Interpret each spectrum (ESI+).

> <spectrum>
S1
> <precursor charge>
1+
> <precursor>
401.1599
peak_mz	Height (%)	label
89.060	75	C4H9O2+
99.046	18
107.050	17	C7H7O+
133.086	49	C6H13O3+
167.070	70	C9H11O3+
177.114	15
217.086	32	C13H13O3+
247.101	17
315.086	67	C17H15O6+ (loss of C5H10O)
330.109	100	C18H18O6+•
331.114	27
343.118	15	C19H19O6+ (loss of C3H6O)
351.122	17	C21H19O5+ (loss of CH6O2)
383.159	50
//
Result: Best ion formula, uncertain: C22H25O7+. Retention time: 2.8 min.
Structure candidates, most likely first: syringaresinol, COc1cc(C2OCC3C(c4cc(OC)c(O)c(OC)c4)OCC23)cc(OC)c1O as [M+H-H2O]+, p=22% | C=C1C(=C)C(c2cc(OC)c(O)c(OC)c2)OC1c1cc(OC)c(O)c(OC)c1 as [M+H]+, p=4% | other, p=74%

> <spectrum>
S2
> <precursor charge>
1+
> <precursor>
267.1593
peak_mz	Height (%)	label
99.044	44	C5H7O2+
123.081	28	C8H11O+
125.060	38	C7H9O2+
125.096	22	C8H13O+
149.096	20	C10H13O+
189.127	21	C13H17O+ (loss of C2H6O3)
191.107	34	C12H15O2+ (loss of C3H8O2)
209.117	100	C12H17O3+ (loss of C3H6O)
227.059	23
231.138	29	C15H19O2+ (loss of 2 H2O)
245.069	51
249.148	55	C15H21O3+ (loss of H2O)
263.080	25
267.158	41	precursor
//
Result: C15H23O4+; most likely C15H22O4 as [M+H]+. No structure assigned. Retention time: 2.9 min.

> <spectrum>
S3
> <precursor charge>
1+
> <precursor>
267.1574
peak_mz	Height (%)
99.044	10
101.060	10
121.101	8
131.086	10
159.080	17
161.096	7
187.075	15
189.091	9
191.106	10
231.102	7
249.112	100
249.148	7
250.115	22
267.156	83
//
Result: By mass alone: 131.086 C10H11+, 121.101 C9H13+, 101.060 C5H9O2+, 99.044 C5H7O2+. Retention time: 2.4 min.

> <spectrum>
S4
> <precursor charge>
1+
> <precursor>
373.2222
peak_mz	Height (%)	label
95.086	18	C7H11+
107.086	11	C8H11+
109.101	71	C8H13+
119.086	39	C9H11+
121.101	11	C9H13+
133.101	21	C10H13+
135.117	100	C10H15+
136.120	13
137.096	16	C9H13O+
151.148	10	C11H19+
175.148	55	C13H19+
193.159	70	C13H21O+
194.162	12
211.169	50	C13H23O2+
//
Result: C19H33O7+; most likely C19H32O7 as [M+H]+. No structure assigned. Class: Fatty Acyls. Retention time: 2.6 min.
Structure candidates for C19H32O7 [M+H]+, most likely first: CC1=CC(=O)CC(C)(C)C1CCC(C)OC1OC(CO)C(O)C(O)C1O, p=12% | other, p=88%

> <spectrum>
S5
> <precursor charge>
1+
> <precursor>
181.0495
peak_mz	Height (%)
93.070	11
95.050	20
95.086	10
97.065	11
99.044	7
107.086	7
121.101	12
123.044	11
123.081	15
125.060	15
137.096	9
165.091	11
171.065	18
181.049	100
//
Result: Composition C9H9O4+; not identified further. Possibly formed in the source. Retention time: 2.7 min.

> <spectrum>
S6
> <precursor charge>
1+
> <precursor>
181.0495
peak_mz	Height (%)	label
85.029	6	C4H5O2+ (loss of C5H4O2)
95.050	6	C6H7O+ (loss of C3H2O3)
95.086	4
97.065	4	C6H9O+ (loss of C3O3)
110.037	4	C6H6O2+•
111.045	3	C6H7O2+ (loss of C3H2O2)
123.081	3
123.117	4
125.060	5	C7H9O2+ (loss of C2O2)
138.031	3	C7H6O3+•
142.026	3	C6H6O4+•
153.055	4	C8H9O3+ (loss of CO)
171.065	19
181.049	100	precursor
//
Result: Composition C9H9O4+; not identified further. Possibly formed in the source. Retention time: 2.6 min.

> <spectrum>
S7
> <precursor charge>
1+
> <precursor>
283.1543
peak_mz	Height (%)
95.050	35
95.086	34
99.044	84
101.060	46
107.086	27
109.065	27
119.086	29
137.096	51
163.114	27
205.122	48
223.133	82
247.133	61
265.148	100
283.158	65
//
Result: Losses from the precursor: 2 H2O to 247.133, C2H4O2 to 223.133, C6H10O4 to 137.096. By mass alone: 119.086 C9H11+, 109.065 C7H9O+, 107.086 C8H11+, 101.060 C5H9O2+, 99.044 C5H7O2+, 95.086 C7H11+, 95.050 C6H7O+. Retention time: 3.0 min.

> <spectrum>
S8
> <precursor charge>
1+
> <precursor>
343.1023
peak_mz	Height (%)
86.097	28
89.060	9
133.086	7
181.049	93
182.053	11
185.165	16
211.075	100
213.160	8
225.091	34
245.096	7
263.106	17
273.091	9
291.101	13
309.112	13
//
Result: Losses from the precursor: C6H10O5 to 181.049. By mass alone: 133.086 C6H13O3+, 89.060 C4H9O2+, 86.097 C5H12N+. Commonly read as 86.097 (leucine or isoleucine immonium), though other structures fit. Retention time: 2.4 min.

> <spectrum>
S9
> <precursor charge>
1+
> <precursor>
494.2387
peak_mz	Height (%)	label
133.065	4	C9H9O+
211.075	13	C14H11O2+
223.076	12	C15H11O2+
223.111	8	C16H15O+
237.091	34	C16H13O2+
238.095	9
251.106	7	C17H15O2+
251.143	7	C18H19O+
261.127	24	C19H17O+
262.131	6
279.138	100
280.141	25
297.148	58	C19H21O3+
298.152	15
//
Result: Composition C25H36NO9+; not identified further. Retention time: 2.5 min.

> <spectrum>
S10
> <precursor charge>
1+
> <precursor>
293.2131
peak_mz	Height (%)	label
93.070	39	C7H9+
95.086	45	C7H11+
99.044	47	C5H7O2+
107.086	42	C8H11+
109.102	35	C8H13+
121.040	38
121.101	34	C9H13+
123.081	43	C8H11O+
125.096	38	C8H13O+
127.112	29	C8H15O+
149.096	27	C10H13O+
149.133	29	C11H17+
167.143	37	C11H19O+
277.154	100
//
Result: Composition C18H29O3+; not identified further. Retention time: 3.1 min.

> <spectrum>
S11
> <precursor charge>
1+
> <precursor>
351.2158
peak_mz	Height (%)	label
95.086	3	C7H11+
99.044	4	C5H7O2+
107.086	3	C8H11+
109.065	4	C7H9O+
121.040	7
123.081	3	C8H11O+
125.096	3	C8H13O+
235.094	13	C11H16NaO4+
251.129	3
293.141	4
293.177	4
333.183	3
333.217	3
351.215	100	precursor
//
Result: Best ion formula, uncertain: C18H32NaO5+. Retention time: 3.1 min.

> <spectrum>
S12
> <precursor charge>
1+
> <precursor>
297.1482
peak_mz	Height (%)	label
81.070	15	C6H9+
99.081	14	C6H11O+
107.049	25	C7H7O+
109.065	13	C7H9O+
109.101	17	C8H13+
121.040	100
131.049	13	C9H7O+
133.065	29	C9H9O+
133.101	15	C10H13+
211.076	17	C14H11O2+ (loss of C5H10O)
237.091	27	C16H13O2+ (loss of C3H8O)
279.138	31	C19H19O2+ (loss of H2O)
279.170	55
297.148	20	precursor
//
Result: C19H21O3+; most likely C19H20O3 as [M+H]+. No structure assigned. A better scan would help confirm this. Retention time: 3.0 min.

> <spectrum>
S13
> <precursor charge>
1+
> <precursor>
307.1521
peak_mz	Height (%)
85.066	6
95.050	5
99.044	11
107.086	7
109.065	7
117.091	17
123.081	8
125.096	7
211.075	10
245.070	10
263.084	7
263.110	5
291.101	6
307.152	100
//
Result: By mass alone: 125.096 C8H13O+, 123.081 C8H11O+, 117.091 C6H13O2+, 109.065 C7H9O+, 107.086 C8H11+, 99.044 C5H7O2+, 95.050 C6H7O+. Retention time: 2.8 min.

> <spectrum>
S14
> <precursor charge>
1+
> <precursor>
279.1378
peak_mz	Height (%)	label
107.049	12	C7H7O+
109.065	8	C7H9O+
117.070	9	C9H9+
135.080	12	C9H11O+
199.075	10	C13H11O2+ (loss of C6H8)
211.075	63	C14H11O2+ (loss of C5H8)
212.078	10
223.075	8	C15H11O2+ (loss of C4H8)
225.091	59	C15H13O2+ (loss of C4H6)
226.094	12
237.091	60	C16H13O2+ (loss of C3H6)
238.094	15
262.141	18
279.137	100	precursor
//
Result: Tentatively Oc1ccc2cc1Oc1ccc(cc1)CCC=CC=CC2 or a related isomer (C19H18O2, [M+H]+). Retention time: 3.1 min.
Structure candidates for C19H18O2 [M+H]+, most likely first: Oc1ccc2cc1Oc1ccc(cc1)CCC=CC=CC2, p=41% | Oc1ccc2cc1-c1cc(ccc1O)CCC=CC=CC2, p=3% | other, p=56%

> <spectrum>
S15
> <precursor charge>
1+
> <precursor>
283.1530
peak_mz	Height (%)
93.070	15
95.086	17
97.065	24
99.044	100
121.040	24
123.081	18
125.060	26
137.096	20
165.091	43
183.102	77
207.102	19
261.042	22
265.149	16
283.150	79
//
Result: Losses from the precursor: C6H10O4 to 137.096. By mass alone: 125.060 C7H9O2+, 123.081 C8H11O+, 99.044 C5H7O2+, 97.065 C6H9O+, 95.086 C7H11+, 93.070 C7H9+. Ranked ion formulas (unconfirmed): C15H23O5+ 0.22. Retention time: 2.8 min.

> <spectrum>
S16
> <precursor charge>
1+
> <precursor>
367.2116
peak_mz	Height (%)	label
81.071	11
95.086	11	C7H11+
97.065	11	C6H9O+
99.044	24	C5H7O2+
107.086	14	C8H11+
109.065	13	C7H9O+
123.081	14	C8H11O+
125.096	17	C8H13O+
135.081	12	C9H11O+
149.096	12	C10H13O+
165.091	16	C10H13O2+
183.102	12	C10H15O3+
349.201	18	C20H29O5+ (loss of H2O)
367.209	100	precursor
//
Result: Composition C20H31O6+; not identified further. A better scan would help confirm this. Retention time: 3.2 min.

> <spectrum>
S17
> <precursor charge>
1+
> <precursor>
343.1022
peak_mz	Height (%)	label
81.034	7	C5H5O+
85.029	4	C4H5O2+
99.044	3
109.029	4	C6H5O2+
137.060	11	C8H9O2+
140.047	6
155.070	5	C8H11O3+
163.075	5	C10H11O2+
181.049	100	C9H9O4+
182.053	12
199.060	4	C9H11O5+
325.091	7	C15H17O8+ (loss of H2O)
//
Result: Tentatively COc1cc(C(=O)OCC2OC(O)C(O)C(O)C2O)cc(OC)c1O or a related isomer (C15H20O10, [M+H-H2O]+). Retention time: 2.9 min.
Structure candidates for C15H20O10 [M+H-H2O]+, most likely first: COc1cc(C(=O)OCC2OC(O)C(O)C(O)C2O)cc(OC)c1O, p=38% | Benzoic acid + 1O, 2MeO, O-Hex, COc1cc(C(=O)OC2OC(CO)C(O)C(O)C2O)cc(OC)c1O, p=6% | other, p=56%

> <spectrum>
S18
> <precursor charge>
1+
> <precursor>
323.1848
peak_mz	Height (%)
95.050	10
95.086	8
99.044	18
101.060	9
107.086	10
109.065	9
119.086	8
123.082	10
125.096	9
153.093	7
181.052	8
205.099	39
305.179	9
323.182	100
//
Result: By mass alone: 125.096 C8H13O+, 119.086 C9H11+, 109.065 C7H9O+, 107.086 C8H11+, 101.060 C5H9O2+, 99.044 C5H7O2+, 95.086 C7H11+, 95.050 C6H7O+. Retention time: 3.2 min.

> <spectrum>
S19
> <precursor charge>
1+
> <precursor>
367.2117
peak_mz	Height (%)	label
93.071	3
95.049	3	C6H7O+
99.044	7	C5H7O2+
109.065	5	C7H9O+
121.040	6
123.082	4
125.096	3	C8H13O+
131.070	3	C6H11O3+
201.115	4
309.167	3	C15H26NaO5+ (loss of C3H6O)
349.199	16	C18H30NaO5+ (loss of H2O)
350.203	4
351.197	3
367.209	100	precursor
//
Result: Best ion formula, uncertain: C18H32NaO6+. Retention time: 2.9 min.

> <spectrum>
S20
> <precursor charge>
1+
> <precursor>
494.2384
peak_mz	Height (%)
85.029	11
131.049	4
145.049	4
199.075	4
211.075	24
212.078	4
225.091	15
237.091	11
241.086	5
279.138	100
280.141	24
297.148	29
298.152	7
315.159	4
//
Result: C25H36NO9+; most likely C25H32O9 as [M+NH4]+. No structure assigned. Retention time: 2.4 min.

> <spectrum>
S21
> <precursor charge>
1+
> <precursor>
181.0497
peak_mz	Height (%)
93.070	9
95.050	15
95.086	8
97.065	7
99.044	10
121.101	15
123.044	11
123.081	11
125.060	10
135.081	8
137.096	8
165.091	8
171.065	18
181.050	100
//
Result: Composition C9H9O4+; not identified further. Retention time: 2.5 min.

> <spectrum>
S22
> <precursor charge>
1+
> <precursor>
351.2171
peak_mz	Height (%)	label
81.071	2	C6H9+
93.070	2	C7H9+
95.086	2	C7H11+
99.044	3	C5H7O2+
107.087	2
109.065	2	C7H9O+
121.040	4
121.101	2	C9H13+
123.081	2	C8H11O+
125.096	2	C8H13O+
207.140	2
293.172	5
333.211	5
351.215	100	precursor
//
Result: Composition C20H31O5+; not identified further. A better scan would help confirm this. Retention time: 3.0 min.

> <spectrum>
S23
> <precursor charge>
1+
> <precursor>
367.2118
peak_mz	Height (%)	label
95.050	7	C6H7O+
99.044	20	C5H7O2+
107.086	7	C8H11+
109.065	8	C7H9O+
117.055	29	C5H9O3+
121.040	26
123.081	8	C8H11O+
125.096	7	C8H13O+
165.091	7	C10H13O2+
251.125	19
309.167	8
349.179	12
349.214	12
367.211	100	precursor
//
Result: C20H31O6+; most likely C20H30O6 as [M+H]+. No structure assigned. A better scan would help confirm this. Retention time: 3.1 min.

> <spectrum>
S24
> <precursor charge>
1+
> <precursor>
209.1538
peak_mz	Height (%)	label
93.070	15	C7H9+
99.044	23	C5H7O2+
105.034	22	C7H5O+
107.086	18	C8H11+
109.065	15	C7H9O+
109.101	17	C8H13+
121.101	17	C9H13+ (loss of C4H8O2)
133.101	15	C10H13+ (loss of C3H8O2)
149.060	47
151.112	14	C10H15O+ (loss of C3H6O)
153.091	21	C9H13O2+ (loss of C4H8)
165.127	100	C11H17O+ (loss of C2H4O)
166.131	15
209.153	55	precursor
//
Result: C13H21O2+; most likely C13H20O2 as [M+H]+. No structure assigned. Retention time: 3.2 min.

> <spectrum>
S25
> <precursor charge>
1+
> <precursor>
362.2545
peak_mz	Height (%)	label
81.070	9	C6H9+
95.086	9	C7H11+
99.044	8	C5H7O2+
107.086	13	C8H11+
111.044	12	C6H7O2+
125.096	15	C8H13O+
155.070	29	C8H11O3+
167.070	14	C9H11O3+
173.081	100	C8H13O4+
217.107	29	C10H17O5+
243.159	12	C13H23O4+
251.200	11	C16H27O2+
326.232	8	C18H32NO4+ (loss of 2 H2O)
345.154	16
//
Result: Best ion formula, uncertain: C18H36NO6+. This ion alone may not settle the call. Retention time: 3.0 min.

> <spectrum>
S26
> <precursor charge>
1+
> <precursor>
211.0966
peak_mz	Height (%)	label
95.050	4	C6H7O+
105.034	60	C7H5O+ benzoyl
106.037	5
107.086	4	C8H11+
149.060	100	C9H9O2+ (loss of C2H6O2)
150.063	13
153.091	3
//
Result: [M+H]+ of C11H14O4, probably 2-(2-Hydroxyethoxy)ethyl benzoate, O=C(OCCOCCO)c1ccccc1. Retention time: 3.0 min.
Structure candidates for C11H14O4 [M+H]+, most likely first: 2-(2-Hydroxyethoxy)ethyl benzoate, O=C(OCCOCCO)c1ccccc1, p=75% | other, p=25%

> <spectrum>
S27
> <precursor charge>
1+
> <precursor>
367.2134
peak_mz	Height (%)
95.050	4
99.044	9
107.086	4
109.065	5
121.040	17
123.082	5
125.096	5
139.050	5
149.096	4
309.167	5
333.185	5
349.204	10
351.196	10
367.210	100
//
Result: Best ion formula, uncertain: C20H31O6+. A better scan would help confirm this. Retention time: 2.8 min.

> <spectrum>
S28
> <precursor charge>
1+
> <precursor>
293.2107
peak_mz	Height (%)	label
93.070	27	C7H9+
95.086	30	C7H11+
99.044	51	C5H7O2+
107.086	29	C8H11+
109.065	27	C7H9O+
127.112	36	C8H15O+
135.080	38	C9H11O+
147.117	25	C11H15+
153.091	58	C9H13O2+
197.012	100
211.133	39	C12H19O3+ (loss of C6H10)
215.022	39
237.091	49
267.054	62
//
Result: C18H29O3+; most likely C18H28O3 as [M+H]+. No structure assigned. Retention time: 3.0 min.

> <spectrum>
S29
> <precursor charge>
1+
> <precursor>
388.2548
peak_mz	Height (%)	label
86.097	15
87.045	8	C4H7O2+
89.060	100	C4H9O2+
99.045	7	C5H7O2+
109.066	5
123.046	11
133.086	72	C6H13O3+
177.112	21	C8H17O4+
211.100	8
219.065	6
269.138	7
303.086	7
371.227	29	C16H35O9+ (loss of NH3)
372.231	7
//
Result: [M+NH4]+ of C16H34O9, probably Octaethylene glycol, OCCOCCOCCOCCOCCOCCOCCOCCO. Retention time: 2.4 min.
Structure candidates for C16H34O9 [M+NH4]+, most likely first: Octaethylene glycol, OCCOCCOCCOCCOCCOCCOCCOCCO, p=88% | other, p=12%

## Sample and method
Organism or sample type: Homo sapiens
MS platform: Q Exactive
Preparation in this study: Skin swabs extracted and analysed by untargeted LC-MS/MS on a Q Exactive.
Run details: material: skin swab
Project: MS Person Group 2
MassIVE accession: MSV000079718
